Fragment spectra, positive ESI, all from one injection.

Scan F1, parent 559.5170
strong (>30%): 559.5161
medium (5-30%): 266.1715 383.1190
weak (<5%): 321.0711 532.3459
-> Composition C34H68N2NaO2+; not identified further. Another ion of the same compound would help confirm this. tR 13.0 min.

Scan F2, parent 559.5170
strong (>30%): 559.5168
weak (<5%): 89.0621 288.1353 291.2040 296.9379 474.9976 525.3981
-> Composition C34H68N2NaO2+; not identified further. Another ion of the same compound would help confirm this. tR 13.1 min.

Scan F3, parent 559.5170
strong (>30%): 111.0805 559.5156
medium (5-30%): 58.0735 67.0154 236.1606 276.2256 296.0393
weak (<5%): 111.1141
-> Best ion formula, uncertain: C34H68N2NaO2+. Another ion of the same compound would help confirm this. Confidence 0.71. tR 13.1 min.
Peak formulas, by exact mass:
67.0154 = C2H4NaO+
111.0805 = C7H11O+
236.1606 = C12H23NNaO2+
559.5156 = C34H68N2NaO2+ (precursor)

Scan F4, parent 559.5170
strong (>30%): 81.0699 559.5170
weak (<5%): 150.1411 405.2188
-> Tentatively N-[2-(hexadecanoylamino)ethyl]hexadecanamide, CCCCCCCCCCCCCCCC(=O)NCCNC(=O)CCCCCCCCCCCCCCC or a related isomer (C34H68N2O2, [M+Na]+). Class: Fatty Acyls. Another ion of the same compound would help confirm this. Confidence 0.60. tR 13.1 min.
Peak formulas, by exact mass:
81.0699 = C6H9+
559.5170 = C34H68N2NaO2+ (precursor)

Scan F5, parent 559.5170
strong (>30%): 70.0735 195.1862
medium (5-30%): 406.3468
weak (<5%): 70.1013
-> Composition C34H68N2NaO2+; not identified further. Another ion of the same compound would help confirm this. Some main peaks are unassigned, so the spectrum may be mixed. tR 13.1 min.

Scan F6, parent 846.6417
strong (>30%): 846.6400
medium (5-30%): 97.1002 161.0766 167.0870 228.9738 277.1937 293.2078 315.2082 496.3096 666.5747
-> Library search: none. No confident formula. Losses from the precursor: C6H12O6 to 666.5747. Small ions: 97.1002 C7H13+. tR 13.1 min.

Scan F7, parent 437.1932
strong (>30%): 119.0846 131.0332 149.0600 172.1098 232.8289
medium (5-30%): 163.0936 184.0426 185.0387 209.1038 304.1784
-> Best ion formula, uncertain: C24H30NaO6+. Confidence 0.60. tR 13.1 min.
Peak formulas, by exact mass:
119.0846 = C9H11+
131.0332 = C5H7O4+
149.0600 = C9H9O2+
304.1784 = C20H25NaO+•
Ranked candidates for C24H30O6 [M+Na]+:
0.10 CCCc1cc2c(cc1COCCOCc1cc3c(cc1CCC)OCO3)OCO2
0.90 other

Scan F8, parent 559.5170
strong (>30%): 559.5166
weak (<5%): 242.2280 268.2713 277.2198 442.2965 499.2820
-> Composition C34H68N2NaO2+; not identified further. Another ion of the same compound would help confirm this. tR 13.1 min.

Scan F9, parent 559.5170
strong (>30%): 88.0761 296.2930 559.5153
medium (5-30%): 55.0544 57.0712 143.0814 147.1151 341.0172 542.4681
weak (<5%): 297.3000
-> Tentatively N-[2-(hexadecanoylamino)ethyl]hexadecanamide, CCCCCCCCCCCCCCCC(=O)NCCNC(=O)CCCCCCCCCCCCCCC or a related isomer (C34H68N2O2, [M+Na]+). Another ion of the same compound would help confirm this. Confidence 0.61. tR 13.1 min.
Peak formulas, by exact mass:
55.0544 = C4H7+
88.0761 = C4H10NO+
143.0814 = C6H11N2O2+
296.2930 = C19H38NO+
559.5153 = C34H68N2NaO2+ (precursor)

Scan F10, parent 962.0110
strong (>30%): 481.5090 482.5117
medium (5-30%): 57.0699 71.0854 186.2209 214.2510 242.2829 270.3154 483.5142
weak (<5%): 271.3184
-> Possibly a dimer of the ion at 481.5090. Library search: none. No confident formula. Small ions: 71.0854 C5H11+, 57.0699 C4H9+. tR 13.3 min.

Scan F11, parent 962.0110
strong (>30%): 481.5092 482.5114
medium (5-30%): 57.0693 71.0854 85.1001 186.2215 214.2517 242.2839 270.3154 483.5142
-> Possibly a dimer of the ion at 481.5092. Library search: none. No confident formula. Small ions: 71.0854 C5H11+, 57.0693 C4H9+. tR 13.3 min.

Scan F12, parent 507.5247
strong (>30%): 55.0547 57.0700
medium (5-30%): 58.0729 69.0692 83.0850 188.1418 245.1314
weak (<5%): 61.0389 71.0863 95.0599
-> Composition C33H67N2O+; not identified further. This scan alone may not settle the call. Confidence 0.95. tR 13.3 min.
Peak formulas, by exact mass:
55.0547 = C4H7+
57.0700 = C4H9+
69.0692 = C5H9+
83.0850 = C6H11+
95.0599 = C5H7N2+

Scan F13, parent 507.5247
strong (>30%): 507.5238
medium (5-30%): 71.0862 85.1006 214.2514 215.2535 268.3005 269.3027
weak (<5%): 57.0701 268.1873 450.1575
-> Likely formula C33H66N2O ([M+H]+, ion C33H67N2O+). This scan alone may not settle the call. Confidence 0.92. tR 13.3 min.
Peak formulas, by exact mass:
57.0701 = C4H9+
71.0862 = C5H11+
85.1006 = C6H13+
214.2514 = C14H32N+
268.3005 = C18H38N+
507.5238 = C33H67N2O+ (precursor)
Ranked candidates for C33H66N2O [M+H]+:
0.19 CCCCCCCCC=CCCCCCCCCNC(=O)NCCCCCCCCCCCCCC (in silico)
0.81 other

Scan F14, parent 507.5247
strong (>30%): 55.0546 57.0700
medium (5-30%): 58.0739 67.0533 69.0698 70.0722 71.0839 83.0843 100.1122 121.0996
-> Composition C33H67N2O+; not identified further. This scan alone may not settle the call. Confidence 0.95. tR 13.3 min.
Peak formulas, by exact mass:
55.0546 = C4H7+
57.0700 = C4H9+
67.0533 = C5H7+
69.0698 = C5H9+
100.1122 = C6H14N+

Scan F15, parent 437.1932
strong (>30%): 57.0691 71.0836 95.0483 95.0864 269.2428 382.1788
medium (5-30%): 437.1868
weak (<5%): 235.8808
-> [M+Na]+ of C24H30O6; best candidate, uncertain: Eplerenone, COC(=O)C1CC2=CC(=O)CCC2(C)C23OC2CC2(C)C(CCC24CCC(=O)O4)C13. Confidence 0.56. tR 13.3 min.
Peak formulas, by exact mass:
57.0691 = C4H9+
95.0483 = C6H7O+
95.0864 = C7H11+
382.1788 = C23H26O5+•
Ranked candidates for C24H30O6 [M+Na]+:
0.56 Eplerenone, COC(=O)C1CC2=CC(=O)CCC2(C)C23OC2CC2(C)C(CCC24CCC(=O)O4)C13
0.44 other

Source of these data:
Sample origin: Tunicata
MS platform: 6545 Q-TOF LC/MS
Preparation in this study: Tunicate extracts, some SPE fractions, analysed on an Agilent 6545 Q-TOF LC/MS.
Method: Agilent 6545 Q-TOF LC/MS
Material: tunicate
Project: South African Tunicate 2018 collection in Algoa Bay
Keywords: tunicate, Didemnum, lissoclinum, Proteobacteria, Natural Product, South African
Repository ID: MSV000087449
